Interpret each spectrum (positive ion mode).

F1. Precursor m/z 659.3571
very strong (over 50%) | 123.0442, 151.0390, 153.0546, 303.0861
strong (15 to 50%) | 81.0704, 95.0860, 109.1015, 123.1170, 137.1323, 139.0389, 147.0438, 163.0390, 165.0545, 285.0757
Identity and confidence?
Low-mass fragments fit 153.0546 C8H9O3+, 139.0389 C7H7O3+, 123.1170 C9H15+, 123.0442 C7H7O2+, 95.0860 C7H11+. tR 330 s.

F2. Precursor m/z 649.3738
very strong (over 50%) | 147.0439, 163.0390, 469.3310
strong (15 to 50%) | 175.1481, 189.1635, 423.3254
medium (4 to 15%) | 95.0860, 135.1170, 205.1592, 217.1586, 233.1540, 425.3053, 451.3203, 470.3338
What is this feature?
Low-mass fragments fit 135.1170 C10H15+, 95.0860 C7H11+. tR 329 s.

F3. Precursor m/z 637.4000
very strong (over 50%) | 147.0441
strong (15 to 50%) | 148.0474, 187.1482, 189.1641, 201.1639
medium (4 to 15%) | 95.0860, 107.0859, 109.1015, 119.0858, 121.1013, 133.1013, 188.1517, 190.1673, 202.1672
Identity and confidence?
Tentative composition C39H55O7+. What was isolated is the M+2 isotope of that ion. tR 330 s.

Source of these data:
Source: Euphorbiaceae
Mass spectrometer: Q-Exactive Plus
Preparation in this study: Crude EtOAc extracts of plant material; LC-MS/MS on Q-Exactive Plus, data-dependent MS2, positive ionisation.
Method: Q-Exactive Plus, ddMS2, positive mode
Setting: New Caledonia
Material: plant crude extract
Extract: ethyl acetate
Data set: New Caledonian Euphorbiaceae part2
MassIVE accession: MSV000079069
